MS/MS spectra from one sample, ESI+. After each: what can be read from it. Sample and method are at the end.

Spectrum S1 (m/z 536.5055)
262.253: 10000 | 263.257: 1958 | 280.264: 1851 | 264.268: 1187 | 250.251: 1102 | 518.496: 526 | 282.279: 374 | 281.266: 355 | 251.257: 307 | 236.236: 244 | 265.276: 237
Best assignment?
A weak lead: Cer 34:2;O2, C34H65NO3, [M+H]+. Retention 653 s.
Assigned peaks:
  250.251 = C17H32N+
  262.253 = C18H32N+
  264.268 = C18H34N+
  280.264 = C18H34NO+
  518.496 = C34H64NO2+ (H2O lost)

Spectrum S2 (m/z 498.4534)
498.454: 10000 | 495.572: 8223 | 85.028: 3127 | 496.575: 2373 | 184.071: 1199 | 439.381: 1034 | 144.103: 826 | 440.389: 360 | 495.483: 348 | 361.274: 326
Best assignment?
Ion formula probably C30H60NO4+. Retention 596 s.

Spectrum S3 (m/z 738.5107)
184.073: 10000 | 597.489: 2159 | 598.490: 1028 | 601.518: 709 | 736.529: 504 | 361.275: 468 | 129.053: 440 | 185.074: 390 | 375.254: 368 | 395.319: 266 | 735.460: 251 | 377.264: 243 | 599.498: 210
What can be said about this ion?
Ion formula probably C41H73NO8P+. Class: Glycerophospholipids. A better scan would help confirm this. Retention 616 s.
Assigned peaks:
  129.053 = C6H9O3+
  184.073 = C5H15NO4P+
  361.275 = C23H37O3+
  597.489 = C39H65O4+
  601.518 = C39H69O4+

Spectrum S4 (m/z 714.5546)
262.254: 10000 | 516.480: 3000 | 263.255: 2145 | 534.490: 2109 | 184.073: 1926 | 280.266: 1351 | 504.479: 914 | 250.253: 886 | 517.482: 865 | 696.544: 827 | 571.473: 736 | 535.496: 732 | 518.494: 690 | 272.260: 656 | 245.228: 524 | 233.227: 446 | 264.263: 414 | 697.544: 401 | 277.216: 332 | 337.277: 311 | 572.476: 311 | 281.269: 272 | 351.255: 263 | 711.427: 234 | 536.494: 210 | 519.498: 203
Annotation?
A weak lead: HexCer 34:2;O3, C40H75NO9, [M+H]+. Retention 598 s.
Assigned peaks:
  233.227 = C17H29+
  245.228 = C18H29+
  250.253 = C17H32N+
  262.254 = C18H32N+
  272.260 = C16H34NO2+
  280.266 = C18H34NO+
  504.479 = C33H62NO2+
  516.480 = C34H62NO2+
  518.494 = C34H64NO2+
  534.490 = C34H64NO3+
  571.473 = C37H63O4+
  696.544 = C40H74NO8+ (H2O lost)

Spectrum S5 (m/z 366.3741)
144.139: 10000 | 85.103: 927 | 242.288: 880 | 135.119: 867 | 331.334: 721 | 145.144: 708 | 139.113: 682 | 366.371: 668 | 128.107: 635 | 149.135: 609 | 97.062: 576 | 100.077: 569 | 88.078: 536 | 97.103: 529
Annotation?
Composition C24H48NO+; not identified further. A better scan would help confirm this. Retention 620 s.
Assigned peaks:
  128.107 = C7H14NO+
  144.139 = C8H18NO+
  331.334 = C24H43+ (H2O + NH3 lost)
  366.371 = precursor

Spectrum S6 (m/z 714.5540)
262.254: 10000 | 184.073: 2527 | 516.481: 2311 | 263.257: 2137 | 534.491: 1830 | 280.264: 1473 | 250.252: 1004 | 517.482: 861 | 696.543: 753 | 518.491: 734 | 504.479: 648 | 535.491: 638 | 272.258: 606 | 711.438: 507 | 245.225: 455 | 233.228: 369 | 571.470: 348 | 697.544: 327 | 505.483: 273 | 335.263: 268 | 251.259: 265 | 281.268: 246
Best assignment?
A weak lead: HexCer 34:2;O3, C40H75NO9, [M+H]+. Retention 601 s.
Assigned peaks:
  245.225 = C18H29+
  250.252 = C17H32N+
  262.254 = C18H32N+
  272.258 = C16H34NO2+
  280.264 = C18H34NO+
  504.479 = C33H62NO2+
  516.481 = C34H62NO2+
  518.491 = C34H64NO2+
  534.491 = C34H64NO3+
  535.491 = C38H63O+
  696.543 = C40H74NO8+ (H2O lost)

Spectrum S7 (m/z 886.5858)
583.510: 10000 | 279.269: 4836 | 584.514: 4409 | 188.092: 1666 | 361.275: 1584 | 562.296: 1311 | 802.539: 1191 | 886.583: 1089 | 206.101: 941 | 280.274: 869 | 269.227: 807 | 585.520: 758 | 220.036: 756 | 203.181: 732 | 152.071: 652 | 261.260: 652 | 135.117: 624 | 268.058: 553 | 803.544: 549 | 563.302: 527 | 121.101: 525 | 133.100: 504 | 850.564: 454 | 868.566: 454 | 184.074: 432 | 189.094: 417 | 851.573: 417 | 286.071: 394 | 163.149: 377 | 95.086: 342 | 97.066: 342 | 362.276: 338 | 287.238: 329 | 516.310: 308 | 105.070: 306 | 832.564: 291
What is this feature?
Tentatively CCCCCC=CCC=CCC=CCC=CCCCC(=O)OC(COC=CCCCCCCCCCCCCCC)COP(=O)(O)OCCNCC1(O)OCC(O)C(O)C1O or a related isomer (C47H84NO12P, [M+H]+). Class: Glycerophospholipids. Retention 650 s.
Candidates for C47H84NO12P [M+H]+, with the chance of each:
  CCCCCC=CCC=CCC=CCC=CCCCC(=O)OC(COC=CCCCCCCCCCCCCCC)COP(=O)(O)OCCNCC1(O)OCC(O)C(O)C1O (0.67)
  none of these (0.33)
Assigned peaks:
  121.101 = C9H13+
  133.100 = C10H13+
  135.117 = C10H15+
  152.071 = C8H10NO2+
  184.074 = C5H15NO4P+
  188.092 = C8H14NO4+
  203.181 = C15H23+
  206.101 = C8H16NO5+
  220.036 = C7H11NO5P+
  261.260 = C19H33+
  269.227 = C20H29+
  279.269 = C19H35O+
  361.275 = C23H37O3+
  562.296 = C23H49NO12P+
  583.510 = C39H67O3+
  868.566 = C47H83NO11P+ (H2O lost)
  886.583 = precursor

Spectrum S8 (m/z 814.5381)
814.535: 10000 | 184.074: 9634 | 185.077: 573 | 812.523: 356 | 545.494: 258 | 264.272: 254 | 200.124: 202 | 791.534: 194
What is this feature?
Ion formula probably C47H77NO8P+. A better scan would help confirm this. Retention 638 s.
Assigned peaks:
  184.074 = C5H15NO4P+
  814.535 = precursor

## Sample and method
Source given for the study: food metagenome
Mass spectrometer: maXis
Sample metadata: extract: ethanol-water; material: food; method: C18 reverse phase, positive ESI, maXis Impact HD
Data set: GFOP - Food - Plate1-26;28
Repository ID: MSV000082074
